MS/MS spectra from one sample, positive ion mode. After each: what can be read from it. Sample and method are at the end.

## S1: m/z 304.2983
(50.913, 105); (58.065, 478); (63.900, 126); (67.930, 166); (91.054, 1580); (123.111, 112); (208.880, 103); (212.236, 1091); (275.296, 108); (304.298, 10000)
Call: Ion formula C21H38N+; adduct and structure open. This scan alone may not settle the call. Confidence 0.98. RT 19.6 min.
Fragment ions: m/z 58.065 C3H8N+; m/z 91.054 C7H7+; m/z 304.298 C21H38N+ precursor

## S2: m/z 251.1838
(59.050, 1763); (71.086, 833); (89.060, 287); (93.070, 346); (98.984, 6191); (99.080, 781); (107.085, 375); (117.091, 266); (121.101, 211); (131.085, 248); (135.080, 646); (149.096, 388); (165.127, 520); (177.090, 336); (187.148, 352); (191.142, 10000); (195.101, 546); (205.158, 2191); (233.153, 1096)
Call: Ion formula C12H27O5+; adduct and structure open. This scan alone may not settle the call. Some main peaks are unassigned, so the spectrum may be mixed. RT 20.7 min.

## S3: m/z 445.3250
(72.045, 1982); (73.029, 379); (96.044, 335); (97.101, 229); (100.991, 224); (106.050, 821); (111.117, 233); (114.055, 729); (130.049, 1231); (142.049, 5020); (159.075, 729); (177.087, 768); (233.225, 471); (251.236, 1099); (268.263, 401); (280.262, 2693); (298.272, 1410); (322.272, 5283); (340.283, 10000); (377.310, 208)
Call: Best ion formula, uncertain: C23H45N2O6+. Confidence 0.70. RT 19.7 min.
Fragment ions: m/z 72.045 C3H6NO+; m/z 106.050 C3H8NO3+; m/z 114.055 C5H8NO2+; m/z 130.049 C5H8NO3+; m/z 142.049 C6H8NO3+; m/z 159.075 C6H11N2O3+; m/z 177.087 C6H13N2O4+; m/z 233.225 C17H29+; m/z 251.236 C17H31O+; m/z 268.263 C17H34NO+; m/z 280.262 C18H34NO+; m/z 298.272 C18H36NO2+; m/z 322.272 C20H36NO2+; m/z 340.283 C20H38NO3+

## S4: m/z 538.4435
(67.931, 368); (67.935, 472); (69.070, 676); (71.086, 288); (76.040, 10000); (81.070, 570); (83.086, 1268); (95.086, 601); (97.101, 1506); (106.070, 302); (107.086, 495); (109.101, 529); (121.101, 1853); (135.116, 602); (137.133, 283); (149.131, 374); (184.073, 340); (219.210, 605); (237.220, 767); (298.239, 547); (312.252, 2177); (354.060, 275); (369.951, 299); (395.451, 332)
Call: [M+H]+ of C32H59NO5; a weak lead is 2-[8-[(Z)-tetradec-9-enoyl]oxyhexadecanoylamino]acetic acid, CCCCC=CCCCCCCCC(=O)OC(CCCCCCCC)CCCCCCC(=O)NCC(=O)O or something close to it. Confidence 0.52. RT 20.2 min.
Chance of each structure for C32H59NO5 [M+H]+: 2-[8-[(Z)-tetradec-9-enoyl]oxyhexadecanoylamino]acetic acid, CCCCC=CCCCCCCCC(=O)OC(CCCCCCCC)CCCCCCC(=O)NCC(=O)O: 0.18; 2-[8-[(Z)-hexadec-9-enoyl]oxytetradecanoylamino]acetic acid, CCCCCCC=CCCCCCCCC(=O)OC(CCCCCC)CCCCCCC(=O)NCC(=O)O: 0.06; CCCCC=CCCCCCCCC(=O)OC(CCCCCCC)CCCCCCCC(=O)NCC(=O)O (in silico): 0.04; none of these: 0.72
Fragment ions: m/z 69.070 C5H9+; m/z 76.040 C2H6NO2+; m/z 81.070 C6H9+; m/z 83.086 C6H11+; m/z 95.086 C7H11+; m/z 97.101 C7H13+; m/z 107.086 C8H11+; m/z 109.101 C8H13+; m/z 121.101 C9H13+; m/z 135.116 C10H15+; m/z 219.210 C16H27+; m/z 237.220 C16H29O+; m/z 298.239 C17H32NO3+; m/z 312.252 C18H34NO3+

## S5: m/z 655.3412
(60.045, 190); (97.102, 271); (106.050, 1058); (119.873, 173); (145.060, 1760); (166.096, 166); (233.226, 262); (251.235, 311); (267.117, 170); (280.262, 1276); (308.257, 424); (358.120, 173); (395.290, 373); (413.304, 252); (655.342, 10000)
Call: Best ion formula, uncertain: C32H56KO11+. Another ion of the same compound would help confirm this. RT 20.3 min.

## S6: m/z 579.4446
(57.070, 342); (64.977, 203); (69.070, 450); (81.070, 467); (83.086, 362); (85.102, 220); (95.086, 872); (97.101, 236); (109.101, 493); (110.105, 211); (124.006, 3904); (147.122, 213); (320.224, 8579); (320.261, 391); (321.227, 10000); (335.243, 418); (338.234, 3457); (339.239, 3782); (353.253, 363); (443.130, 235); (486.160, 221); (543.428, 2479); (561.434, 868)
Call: C31H64NO6S+; most likely C31H63NO6S as [M+H]+. No structure assigned. The selected precursor is its M+1 isotope peak. Confidence 0.92. RT 20.3 min.

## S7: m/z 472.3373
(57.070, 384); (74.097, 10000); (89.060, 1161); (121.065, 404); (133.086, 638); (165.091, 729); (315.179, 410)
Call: Best ion formula, uncertain: C24H46N3O6+. Another ion of the same compound would help confirm this. Confidence 0.50. RT 20.6 min.
Fragment ions: m/z 74.097 C4H12N+; m/z 121.065 C8H9O+; m/z 165.091 C10H13O2+; m/z 315.179 C16H27O6+

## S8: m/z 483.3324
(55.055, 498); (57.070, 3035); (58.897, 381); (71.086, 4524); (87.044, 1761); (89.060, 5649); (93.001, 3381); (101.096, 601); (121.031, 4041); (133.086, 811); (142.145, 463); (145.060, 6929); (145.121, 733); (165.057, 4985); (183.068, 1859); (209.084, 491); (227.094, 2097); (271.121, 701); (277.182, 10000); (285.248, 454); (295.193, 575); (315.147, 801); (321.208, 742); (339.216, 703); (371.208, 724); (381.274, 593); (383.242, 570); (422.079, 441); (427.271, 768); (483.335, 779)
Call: By mass alone: 145.060 C5H9N2O3+, 133.086 C6H13O3+, 101.096 C6H13O+, 89.060 C4H9O2+, 87.044 C4H7O2+, 71.086 C5H11+, 57.070 C4H9+. Often a marker: 89.060 (polyethylene glycol unit); isomers are possible. RT 20.4 min.

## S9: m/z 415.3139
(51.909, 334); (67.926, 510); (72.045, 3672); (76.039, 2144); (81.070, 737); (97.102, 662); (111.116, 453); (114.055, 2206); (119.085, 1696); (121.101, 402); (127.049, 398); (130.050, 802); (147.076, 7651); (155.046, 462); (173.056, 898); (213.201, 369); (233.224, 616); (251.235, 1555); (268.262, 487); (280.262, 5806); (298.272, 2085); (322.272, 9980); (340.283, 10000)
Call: Best ion formula, uncertain: C22H43N2O5+. This scan alone may not settle the call. Confidence 0.74. RT 20.3 min.
Fragment ions: m/z 72.045 C3H6NO+; m/z 76.039 C2H6NO2+; m/z 81.070 C6H9+; m/z 97.102 C7H13+; m/z 111.116 C8H15+; m/z 114.055 C5H8NO2+; m/z 119.085 C9H11+; m/z 121.101 C9H13+; m/z 130.050 C5H8NO3+; m/z 147.076 C5H11N2O3+; m/z 155.046 C6H7N2O3+; m/z 173.056 C6H9N2O4+; m/z 268.262 C17H34NO+; m/z 280.262 C18H34NO+; m/z 322.272 C20H36NO2+ (loss of C2H7NO3); m/z 340.283 C20H38NO3+ (loss of C2H5NO2)

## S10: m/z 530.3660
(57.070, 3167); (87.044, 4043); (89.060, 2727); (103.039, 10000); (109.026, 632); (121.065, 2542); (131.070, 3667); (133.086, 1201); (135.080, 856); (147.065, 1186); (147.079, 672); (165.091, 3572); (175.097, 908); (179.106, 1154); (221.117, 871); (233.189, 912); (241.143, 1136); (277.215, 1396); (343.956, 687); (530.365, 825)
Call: C28H52NO8+; most likely C28H48O8 as [M+NH4]+. No structure assigned. Confidence 0.71. RT 20.5 min.
Fragment ions: m/z 57.070 C4H9+; m/z 87.044 C4H7O2+; m/z 103.039 C4H7O3+; m/z 121.065 C8H9O+; m/z 131.070 C6H11O3+; m/z 135.080 C9H11O+; m/z 147.065 C6H11O4+; m/z 165.091 C10H13O2+; m/z 175.097 C8H15O4+; m/z 179.106 C11H15O2+; m/z 221.117 C13H17O3+; m/z 233.189 C16H25O+; m/z 241.143 C13H21O4+; m/z 530.365 C28H52NO8+ precursor

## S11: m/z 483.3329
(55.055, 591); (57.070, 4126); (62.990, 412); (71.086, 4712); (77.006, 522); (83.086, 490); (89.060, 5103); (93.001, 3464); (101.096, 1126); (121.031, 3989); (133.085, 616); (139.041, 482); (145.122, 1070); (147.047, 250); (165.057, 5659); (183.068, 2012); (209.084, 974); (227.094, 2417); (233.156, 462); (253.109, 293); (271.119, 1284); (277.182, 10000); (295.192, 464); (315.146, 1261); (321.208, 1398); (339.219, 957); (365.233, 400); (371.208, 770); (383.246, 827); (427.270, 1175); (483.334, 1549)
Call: Best ion formula, uncertain: C24H51O7S+. Another ion of the same compound would help confirm this. Confidence 0.70. RT 19.6 min.
Fragment ions: m/z 55.055 C4H7+; m/z 57.070 C4H9+; m/z 62.990 CH3OS+; m/z 71.086 C5H11+; m/z 77.006 C2H5OS+; m/z 83.086 C6H11+; m/z 93.001 C2H5O2S+; m/z 101.096 C6H13O+; m/z 121.031 C4H9O2S+; m/z 139.041 C4H11O3S+; m/z 145.122 C8H17O2+; m/z 165.057 C6H13O3S+; m/z 183.068 C6H15O4S+; m/z 209.084 C8H17O4S+; m/z 227.094 C8H19O5S+; m/z 233.156 C12H25O2S+; m/z 271.119 C10H23O6S+; m/z 277.182 C14H29O3S+; m/z 295.192 C14H31O4S+; m/z 315.146 C12H27O7S+; m/z 321.208 C16H33O4S+; m/z 339.219 C16H35O5S+; m/z 371.208 C16H35O7S+; m/z 383.246 C18H39O6S+; m/z 483.334 C24H51O7S+ precursor

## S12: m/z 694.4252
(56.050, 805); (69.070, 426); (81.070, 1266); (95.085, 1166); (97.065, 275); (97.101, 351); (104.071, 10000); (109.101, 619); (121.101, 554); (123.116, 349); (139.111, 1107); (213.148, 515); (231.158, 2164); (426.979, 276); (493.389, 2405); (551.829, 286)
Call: Tentative formulas, best first: C34H65NO11P+ (score 0.60, explains 88%). Assuming C34H65NO11P+: fragment formulas: 493.389 C30H53O5+, 231.158 C12H23O4+, 213.148 C12H21O3+, 139.111 C9H15O+, 121.101 C9H13+, 109.101 C8H13+, 104.071 C4H10NO2+, 95.085 C7H11+, 81.070 C6H9+, 69.070 C5H9+, 56.050 C3H6N+. RT 20.7 min.

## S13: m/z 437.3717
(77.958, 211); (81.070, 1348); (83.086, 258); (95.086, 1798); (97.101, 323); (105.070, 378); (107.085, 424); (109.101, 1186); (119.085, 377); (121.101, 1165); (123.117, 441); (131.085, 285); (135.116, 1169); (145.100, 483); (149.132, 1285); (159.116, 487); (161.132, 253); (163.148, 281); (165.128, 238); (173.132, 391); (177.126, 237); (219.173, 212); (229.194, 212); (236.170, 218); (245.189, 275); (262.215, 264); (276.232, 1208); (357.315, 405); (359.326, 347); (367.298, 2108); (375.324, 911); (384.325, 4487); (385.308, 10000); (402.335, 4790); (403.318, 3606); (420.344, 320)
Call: Tentative formulas, best first: C26H49N2O3+ (score 0.76, explains 70%). The first would be C26H48N2O3 as [M+H]+. Assuming C26H49N2O3+: peaks explained: 402.335 C26H44NO2+, 384.325 C26H42NO+, 375.324 C25H43O2+, 357.315 C25H41O+, 276.232 C18H30NO+, 149.132 C11H17+, 145.100 C11H13+, 135.116 C10H15+, 123.117 C9H15+, 121.101 C9H13+, 109.101 C8H13+, 107.085 C8H11+, 95.086 C7H11+, 81.070 C6H9+. Mass differences fit H2O + NH3 to 402.335. RT 19.8 min.

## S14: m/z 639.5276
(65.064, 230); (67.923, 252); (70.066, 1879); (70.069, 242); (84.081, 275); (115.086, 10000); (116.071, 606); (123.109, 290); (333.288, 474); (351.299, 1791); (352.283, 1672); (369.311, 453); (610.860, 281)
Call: C37H71N2O6+; most likely C37H70N2O6 as [M+H]+. No structure assigned. Likely class: Carboxylic acids and derivatives. Confidence 0.89. RT 19.5 min.
Fragment ions: m/z 70.066 C4H8N+; m/z 115.086 C5H11N2O+; m/z 116.071 C5H10NO2+; m/z 333.288 C21H37N2O+; m/z 351.299 C21H39N2O2+; m/z 352.283 C21H38NO3+; m/z 369.311 C21H41N2O3+

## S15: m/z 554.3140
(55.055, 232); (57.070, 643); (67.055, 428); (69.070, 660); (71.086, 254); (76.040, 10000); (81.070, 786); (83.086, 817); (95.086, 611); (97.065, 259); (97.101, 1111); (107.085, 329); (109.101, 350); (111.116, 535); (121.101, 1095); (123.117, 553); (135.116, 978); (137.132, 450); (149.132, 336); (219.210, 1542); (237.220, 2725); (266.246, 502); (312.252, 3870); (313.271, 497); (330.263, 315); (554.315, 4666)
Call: Tentative formulas, best first: C25H48NO12+ (score 0.77, explains 93%). Assuming C25H48NO12+: assigned ions: 312.252 C18H34NO3+, 237.220 C16H29O+, 219.210 C16H27+, 137.132 C10H17+, 135.116 C10H15+, 123.117 C9H15+, 121.101 C9H13+, 111.116 C8H15+, 97.101 C7H13+, 95.086 C7H11+, 83.086 C6H11+, 81.070 C6H9+, 69.070 C5H9+, 67.055 C5H7+, 57.070 C4H9+. RT 20.3 min.

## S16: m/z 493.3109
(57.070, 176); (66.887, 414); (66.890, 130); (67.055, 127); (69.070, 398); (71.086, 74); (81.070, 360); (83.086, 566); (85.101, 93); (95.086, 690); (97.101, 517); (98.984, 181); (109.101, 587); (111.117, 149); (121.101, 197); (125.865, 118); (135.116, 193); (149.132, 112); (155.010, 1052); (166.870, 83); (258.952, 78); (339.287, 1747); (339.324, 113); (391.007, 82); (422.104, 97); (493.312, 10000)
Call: [M+Na]+ of C26H46O7, probably CC(C)(C)CC(C)(C)c1ccc(OCCOCCOCCOCCOCCOCCO)cc1. Another ion of the same compound would help confirm this. Confidence 0.73. RT 20.5 min.
Fragment ions: m/z 57.070 C4H9+; m/z 67.055 C5H7+; m/z 69.070 C5H9+; m/z 71.086 C5H11+; m/z 81.070 C6H9+; m/z 83.086 C6H11+; m/z 85.101 C6H13+; m/z 95.086 C7H11+; m/z 97.101 C7H13+; m/z 109.101 C8H13+; m/z 111.117 C8H15+; m/z 121.101 C9H13+; m/z 135.116 C10H15+; m/z 149.132 C11H17+; m/z 339.287 C19H40NaO3+; m/z 339.324 C22H43O2+; m/z 493.312 C26H46NaO7+ precursor

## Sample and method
Organism or sample type: Lentibacter algarum
Instrument: Q Exactive Plus
Preparation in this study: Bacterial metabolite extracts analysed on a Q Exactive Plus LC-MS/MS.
Material: bacterial metabolite extract
Setting: Wadden Sea isolate
Dataset: microbeMASST submission MPI Bremen
